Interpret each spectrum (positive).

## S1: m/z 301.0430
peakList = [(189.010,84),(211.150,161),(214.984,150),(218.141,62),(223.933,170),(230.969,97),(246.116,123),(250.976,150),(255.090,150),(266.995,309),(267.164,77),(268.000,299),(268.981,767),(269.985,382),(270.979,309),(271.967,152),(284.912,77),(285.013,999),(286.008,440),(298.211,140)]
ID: Reads as siloxane background ion. RT 4.4 min.

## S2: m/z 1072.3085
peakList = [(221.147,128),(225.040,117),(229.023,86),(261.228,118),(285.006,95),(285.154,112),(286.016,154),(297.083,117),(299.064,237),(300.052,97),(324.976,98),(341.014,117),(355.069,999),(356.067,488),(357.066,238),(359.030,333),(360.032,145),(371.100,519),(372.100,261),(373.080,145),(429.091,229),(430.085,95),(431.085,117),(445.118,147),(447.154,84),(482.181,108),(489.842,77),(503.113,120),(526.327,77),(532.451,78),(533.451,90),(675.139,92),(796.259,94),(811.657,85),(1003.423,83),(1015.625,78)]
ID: Reads as siloxane background ion. RT 9.5 min.

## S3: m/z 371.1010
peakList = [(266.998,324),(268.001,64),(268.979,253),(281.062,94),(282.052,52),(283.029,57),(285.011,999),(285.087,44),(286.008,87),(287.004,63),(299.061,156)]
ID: Reads as siloxane background ion. RT 10.0 min.

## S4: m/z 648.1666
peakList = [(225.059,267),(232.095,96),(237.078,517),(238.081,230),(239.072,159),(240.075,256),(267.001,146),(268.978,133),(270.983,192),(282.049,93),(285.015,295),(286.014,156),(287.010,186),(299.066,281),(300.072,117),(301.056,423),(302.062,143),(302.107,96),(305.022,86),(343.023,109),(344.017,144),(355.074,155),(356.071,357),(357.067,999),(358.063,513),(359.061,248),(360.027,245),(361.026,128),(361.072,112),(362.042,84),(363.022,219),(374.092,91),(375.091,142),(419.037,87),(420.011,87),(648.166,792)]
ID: Formula candidates: C28H30N3O15+ (95% of fragment height). RT 9.9 min.

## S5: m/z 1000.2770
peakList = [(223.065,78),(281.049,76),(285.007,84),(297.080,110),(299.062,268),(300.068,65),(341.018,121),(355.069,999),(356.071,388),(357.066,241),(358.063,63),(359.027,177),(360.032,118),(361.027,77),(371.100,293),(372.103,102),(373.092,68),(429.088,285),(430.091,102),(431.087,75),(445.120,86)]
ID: Reads as siloxane background ion. RT 10.3 min.

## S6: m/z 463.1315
peakList = [(190.996,180),(207.033,237),(223.060,345,"C9H13F2O2S+"),(223.254,55),(225.043,885),(227.029,51),(227.051,159),(242.247,123),(247.019,88),(255.002,176),(267.001,137),(268.981,223),(271.700,90),(282.058,155),(283.028,149),(284.000,176,"C12H5F3NO2S+"),(284.036,69,"C13H9F3NOS+"),(285.014,266),(286.013,280),(286.127,61),(293.167,116),(299.065,766),(300.063,999),(301.059,270),(304.015,86),(310.997,88,"C14H6F3O3S+"),(437.963,131),(461.257,116),(461.322,98),(461.389,143)]
ID: Best ion formula, uncertain: C23H22F3N2O3S+. This scan alone may not settle the call. RT 10.5 min.

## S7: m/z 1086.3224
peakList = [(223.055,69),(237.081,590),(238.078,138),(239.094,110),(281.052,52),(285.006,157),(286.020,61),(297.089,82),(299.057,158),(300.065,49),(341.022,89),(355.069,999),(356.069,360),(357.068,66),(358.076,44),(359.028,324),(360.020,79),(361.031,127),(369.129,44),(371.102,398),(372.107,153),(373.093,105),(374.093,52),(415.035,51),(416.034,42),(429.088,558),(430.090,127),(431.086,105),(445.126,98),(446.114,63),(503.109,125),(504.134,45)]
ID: Reads as siloxane background ion. RT 10.1 min.

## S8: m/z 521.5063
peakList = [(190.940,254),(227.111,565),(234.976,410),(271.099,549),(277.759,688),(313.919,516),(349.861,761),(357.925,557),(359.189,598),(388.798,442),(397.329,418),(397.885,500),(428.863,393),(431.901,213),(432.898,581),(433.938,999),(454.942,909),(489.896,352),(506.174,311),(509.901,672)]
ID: Reads as inorganic or metal-containing ion. RT 3.0 min.

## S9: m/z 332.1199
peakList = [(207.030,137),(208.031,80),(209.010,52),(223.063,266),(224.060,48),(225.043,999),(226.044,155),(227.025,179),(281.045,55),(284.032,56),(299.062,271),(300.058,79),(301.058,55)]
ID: Reads as siloxane background ion. RT 6.2 min.

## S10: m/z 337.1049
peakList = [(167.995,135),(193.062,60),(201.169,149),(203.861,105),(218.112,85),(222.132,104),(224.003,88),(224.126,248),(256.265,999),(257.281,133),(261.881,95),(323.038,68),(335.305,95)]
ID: Best ion formula, uncertain: C20H17O5+. May be an in-source fragment. Some main peaks are unassigned, so the spectrum may be mixed. RT 9.8 min.

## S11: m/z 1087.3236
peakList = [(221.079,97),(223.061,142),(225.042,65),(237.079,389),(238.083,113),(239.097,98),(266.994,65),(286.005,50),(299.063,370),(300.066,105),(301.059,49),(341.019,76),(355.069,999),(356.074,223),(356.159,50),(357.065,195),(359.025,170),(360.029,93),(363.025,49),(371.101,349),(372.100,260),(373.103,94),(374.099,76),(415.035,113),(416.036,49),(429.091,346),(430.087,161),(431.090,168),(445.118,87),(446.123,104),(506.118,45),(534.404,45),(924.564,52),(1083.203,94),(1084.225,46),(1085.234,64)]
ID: Reads as siloxane background ion. RT 10.1 min.

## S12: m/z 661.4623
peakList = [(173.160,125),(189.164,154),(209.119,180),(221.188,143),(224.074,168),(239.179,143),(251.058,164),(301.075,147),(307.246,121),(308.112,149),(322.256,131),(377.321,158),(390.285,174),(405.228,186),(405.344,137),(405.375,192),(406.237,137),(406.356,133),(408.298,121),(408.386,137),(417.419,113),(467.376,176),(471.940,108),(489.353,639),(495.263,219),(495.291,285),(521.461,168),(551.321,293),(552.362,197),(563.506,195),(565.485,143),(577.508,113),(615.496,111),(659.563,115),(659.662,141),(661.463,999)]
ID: Best ion formula, uncertain: C37H66NaO8+. This spectrum alone may not be enough to confirm it. RT 9.9 min.

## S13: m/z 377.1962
peakList = [(209.116,999,"C12H17O3+"),(210.117,120),(212.896,150),(220.128,96),(220.960,131),(248.049,69),(276.943,123),(282.991,64),(284.923,143),(307.031,179),(340.057,100),(358.963,93),(361.203,52)]
ID: Tentatively Bisphenol A bis(2,3-dihydroxypropyl) ether, CC(C)(c1ccc(OCC(O)CO)cc1)c1ccc(OCC(O)CO)cc1 (C21H28O6, [M+H]+). RT 4.3 min.
Structure candidates for C21H28O6 [M+H]+, most likely first: 0.52 Bisphenol A bis(2,3-dihydroxypropyl) ether, CC(C)(c1ccc(OCC(O)CO)cc1)c1ccc(OCC(O)CO)cc1; 0.48 something else

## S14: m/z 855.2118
peakList = [(190.900,178),(223.062,243),(235.050,169),(281.036,190),(281.075,312),(299.063,254),(318.316,240),(342.017,171),(344.989,192,"C6H10NaO15+"),(355.077,999),(356.068,497,"C22H12O5+•"),(357.066,416),(371.112,194,"C20H19O7+"),(400.992,280),(413.126,187),(415.029,458),(416.028,171),(419.006,270,"C12H12NaO15+"),(429.091,240),(431.107,171),(432.080,224),(475.012,190),(476.005,298),(489.058,278,"C27H14NaO8+"),(491.061,180,"C25H15O11+"),(504.422,178),(507.113,197,"C23H23O13+"),(547.216,162),(569.967,187),(571.485,164),(614.272,187),(797.611,173),(807.980,169),(808.025,213),(809.011,470),(810.002,606)]
ID: Best ion formula, uncertain: C42H40NaO18+. This scan alone may not settle the call. RT 9.0 min.

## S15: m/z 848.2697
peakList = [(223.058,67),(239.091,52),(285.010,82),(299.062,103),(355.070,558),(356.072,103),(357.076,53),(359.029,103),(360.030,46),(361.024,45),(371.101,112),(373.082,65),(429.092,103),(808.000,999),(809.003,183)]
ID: Reads as siloxane background ion. RT 9.9 min.

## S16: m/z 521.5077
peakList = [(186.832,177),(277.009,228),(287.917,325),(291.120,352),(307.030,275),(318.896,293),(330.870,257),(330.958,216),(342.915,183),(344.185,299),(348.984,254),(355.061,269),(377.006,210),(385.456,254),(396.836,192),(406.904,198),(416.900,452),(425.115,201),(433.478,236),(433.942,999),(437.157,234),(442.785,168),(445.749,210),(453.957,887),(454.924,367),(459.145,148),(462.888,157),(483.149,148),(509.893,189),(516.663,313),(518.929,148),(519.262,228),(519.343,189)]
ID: Reads as inorganic or metal-containing ion. RT 5.5 min.

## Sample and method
Instrument: maXis
Study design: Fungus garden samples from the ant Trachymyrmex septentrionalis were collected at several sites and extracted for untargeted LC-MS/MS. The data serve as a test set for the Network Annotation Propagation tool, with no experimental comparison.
Method: C18 reversed phase, ESI, maXis Q-TOF
Run type: blank
Dataset: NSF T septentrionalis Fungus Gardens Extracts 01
